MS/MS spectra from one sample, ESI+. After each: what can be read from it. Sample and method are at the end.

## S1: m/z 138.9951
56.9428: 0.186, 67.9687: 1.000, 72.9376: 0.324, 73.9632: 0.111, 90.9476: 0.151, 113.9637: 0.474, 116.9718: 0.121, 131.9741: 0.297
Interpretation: Likely inorganic or metal-containing ion. Estimated probability 0.80. Retention time: 14.7 min. Collision energy 30.

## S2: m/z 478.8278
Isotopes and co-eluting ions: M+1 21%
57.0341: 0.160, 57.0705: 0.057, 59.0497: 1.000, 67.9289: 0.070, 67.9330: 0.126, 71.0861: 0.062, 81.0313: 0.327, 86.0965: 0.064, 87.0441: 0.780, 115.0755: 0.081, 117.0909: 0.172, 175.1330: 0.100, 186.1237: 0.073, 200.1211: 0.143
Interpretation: By mass alone: 117.0909 C6H13O2+, 115.0755 C6H11O2+, 87.0441 C4H7O2+, 86.0965 C5H12N+, 71.0861 C5H11+, 59.0497 C3H7O+, 57.0705 C4H9+, 57.0341 C3H5O+. Retention time: 14.7 min. Collision energy 30.

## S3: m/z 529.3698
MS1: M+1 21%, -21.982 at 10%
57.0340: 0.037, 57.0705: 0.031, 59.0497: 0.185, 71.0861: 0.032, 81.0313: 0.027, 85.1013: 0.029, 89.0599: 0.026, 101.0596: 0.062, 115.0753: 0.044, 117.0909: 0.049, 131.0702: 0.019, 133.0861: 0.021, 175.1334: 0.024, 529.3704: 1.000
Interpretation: By mass alone: 131.0702 C6H11O3+, 117.0909 C6H13O2+, 115.0753 C6H11O2+, 101.0596 C5H9O2+, 89.0599 C4H9O2+, 85.1013 C6H13+, 71.0861 C5H11+, 59.0497 C3H7O+, 57.0705 C4H9+, 57.0340 C3H5O+. Ranked ion formulas (unconfirmed): C24H53N2O10+, score 0.22; C27H54NaO8+, score 0.12. Retention time: 14.7 min. Collision energy 30.

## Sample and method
Mass spectrometer: Thermo Scientific Q Exactive Plus
